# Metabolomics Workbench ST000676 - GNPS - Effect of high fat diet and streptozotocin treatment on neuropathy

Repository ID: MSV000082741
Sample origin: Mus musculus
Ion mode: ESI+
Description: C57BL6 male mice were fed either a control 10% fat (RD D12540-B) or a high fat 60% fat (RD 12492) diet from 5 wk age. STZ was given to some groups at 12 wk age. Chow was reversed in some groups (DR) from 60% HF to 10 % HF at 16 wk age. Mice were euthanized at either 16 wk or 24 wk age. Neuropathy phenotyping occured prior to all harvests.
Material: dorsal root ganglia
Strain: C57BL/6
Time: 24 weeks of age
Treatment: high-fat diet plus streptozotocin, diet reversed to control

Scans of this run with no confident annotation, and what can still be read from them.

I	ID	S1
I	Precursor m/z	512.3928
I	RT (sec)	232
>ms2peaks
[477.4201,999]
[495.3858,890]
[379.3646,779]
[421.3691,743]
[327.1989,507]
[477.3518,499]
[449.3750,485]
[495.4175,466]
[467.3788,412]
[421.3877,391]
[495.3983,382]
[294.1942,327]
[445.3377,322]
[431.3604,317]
Tentative composition C29H54NO6+. A better scan would help confirm this.

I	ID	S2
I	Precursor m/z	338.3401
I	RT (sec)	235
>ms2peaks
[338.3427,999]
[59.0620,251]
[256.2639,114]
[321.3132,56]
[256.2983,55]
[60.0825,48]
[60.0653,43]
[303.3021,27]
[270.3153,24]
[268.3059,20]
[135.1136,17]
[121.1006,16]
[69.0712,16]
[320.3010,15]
Ion formula C22H44NO+; adduct and structure open. A better scan would help confirm this.

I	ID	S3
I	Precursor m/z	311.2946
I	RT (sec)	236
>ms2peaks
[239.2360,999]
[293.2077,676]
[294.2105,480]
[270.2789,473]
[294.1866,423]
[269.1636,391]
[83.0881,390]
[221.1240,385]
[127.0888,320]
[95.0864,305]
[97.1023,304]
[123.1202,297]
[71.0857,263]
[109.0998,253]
Ion formula C20H39O2+; adduct and structure open.

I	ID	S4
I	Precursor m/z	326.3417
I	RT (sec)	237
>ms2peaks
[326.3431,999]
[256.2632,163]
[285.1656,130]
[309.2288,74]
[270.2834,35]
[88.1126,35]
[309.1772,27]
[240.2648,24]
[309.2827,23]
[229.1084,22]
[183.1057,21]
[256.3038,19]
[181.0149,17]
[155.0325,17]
Tentative composition C21H44NO+. A better scan would help confirm this.

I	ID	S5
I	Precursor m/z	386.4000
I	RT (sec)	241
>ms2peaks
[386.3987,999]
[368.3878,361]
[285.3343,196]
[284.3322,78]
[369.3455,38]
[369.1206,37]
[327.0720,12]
Ion C24H52NO2+, likely [M+H]+ of C24H51NO2; structure open. Confidence 0.78.
Annotated peaks: 386.3987 = precursor; 368.3878 = C24H50NO+ (H2O lost); 284.3322 = C19H42N+

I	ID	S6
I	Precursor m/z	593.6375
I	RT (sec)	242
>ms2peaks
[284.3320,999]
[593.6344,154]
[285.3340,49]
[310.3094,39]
Tentative composition C39H81N2O+. A better scan would help confirm this. Confidence 0.82.
Annotated peaks: 593.6344 = precursor; 284.3320 = C19H42N+

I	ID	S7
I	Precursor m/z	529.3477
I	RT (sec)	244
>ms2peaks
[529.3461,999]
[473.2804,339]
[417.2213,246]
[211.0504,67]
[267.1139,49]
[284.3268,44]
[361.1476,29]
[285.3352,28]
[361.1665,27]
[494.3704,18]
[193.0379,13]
Ranked ion formulas (unconfirmed): C31H49N2O3S+ (65% of fragment height).

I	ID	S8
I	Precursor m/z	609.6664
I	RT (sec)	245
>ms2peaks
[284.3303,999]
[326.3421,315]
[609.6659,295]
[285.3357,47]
Ranked ion formulas (unconfirmed): C40H85N2O+ (76% of fragment height).

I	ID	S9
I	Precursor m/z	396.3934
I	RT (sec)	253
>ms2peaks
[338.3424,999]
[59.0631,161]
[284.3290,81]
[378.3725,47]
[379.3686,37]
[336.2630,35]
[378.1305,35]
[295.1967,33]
Ranked ion formulas (unconfirmed): C24H50N3O+ (40% of fragment height).

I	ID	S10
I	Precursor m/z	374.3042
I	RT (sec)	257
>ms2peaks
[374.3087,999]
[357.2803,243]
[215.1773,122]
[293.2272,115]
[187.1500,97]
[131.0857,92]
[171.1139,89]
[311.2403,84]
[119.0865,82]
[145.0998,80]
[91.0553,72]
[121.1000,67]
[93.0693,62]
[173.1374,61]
By mass alone: 131.0857 C10H11+, 93.0693 C7H9+.

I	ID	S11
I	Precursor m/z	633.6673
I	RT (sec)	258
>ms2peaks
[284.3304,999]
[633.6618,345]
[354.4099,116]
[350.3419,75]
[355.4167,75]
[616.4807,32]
Ranked ion formulas (unconfirmed): C42H85N2O+ (62% of fragment height). Top candidate: [M+H]+ of C42H84N2O. Assuming C42H85N2O+: fragments: 354.4099 C24H52N+, 350.3419 C23H44NO+, 284.3304 C19H42N+.

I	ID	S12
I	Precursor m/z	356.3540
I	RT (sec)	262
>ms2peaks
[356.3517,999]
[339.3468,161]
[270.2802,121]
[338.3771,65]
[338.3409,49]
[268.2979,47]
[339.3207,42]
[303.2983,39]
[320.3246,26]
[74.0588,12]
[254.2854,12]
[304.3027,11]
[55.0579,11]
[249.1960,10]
Tentative composition C22H46NO2+. Confidence 0.53.
Possible structures for C22H45NO2 [M+H]+ (probability): 3-hydroxyheptadecanoyl amylamine, CCCCCCCCCCCCCCC(O)CC(=O)NCCCCC (0.09); 6-(hexadecylamino)hexanoic acid, CCCCCCCCCCCCCCCCNCCCCCC(=O)O (0.05); 2-(hexadecylamino)-4-methylpentanoic acid, CCCCCCCCCCCCCCCCNC(CC(C)C)C(=O)O (0.04); something else (0.82)
Annotated peaks: 356.3517 = precursor; 338.3409 = C22H44NO+ (H2O lost); 270.2802 = C17H36NO+ (C5H10O lost); 268.2979 = C18H38N+ (C4H8O2 lost)

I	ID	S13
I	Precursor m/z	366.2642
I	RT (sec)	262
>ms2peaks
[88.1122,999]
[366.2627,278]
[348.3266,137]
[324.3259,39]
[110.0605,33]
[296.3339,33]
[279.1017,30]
Tentative composition C21H36NO4+. Confidence 0.85.
Annotated peaks: 366.2627 = precursor; 88.1122 = C5H14N+

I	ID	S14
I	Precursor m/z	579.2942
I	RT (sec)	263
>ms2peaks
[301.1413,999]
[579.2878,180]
Tentative composition C32H44NaO8+. A better scan would help confirm this. Confidence 0.89.

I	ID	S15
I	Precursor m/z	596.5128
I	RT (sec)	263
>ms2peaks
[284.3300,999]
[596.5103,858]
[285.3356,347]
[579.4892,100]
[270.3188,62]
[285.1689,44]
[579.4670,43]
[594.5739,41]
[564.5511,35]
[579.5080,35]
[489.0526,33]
Tentative composition C32H70NO8+. A better scan would help confirm this. Confidence 0.74.
Annotated peaks: 596.5103 = precursor; 285.1689 = C15H25O5+; 284.3300 = C19H42N+
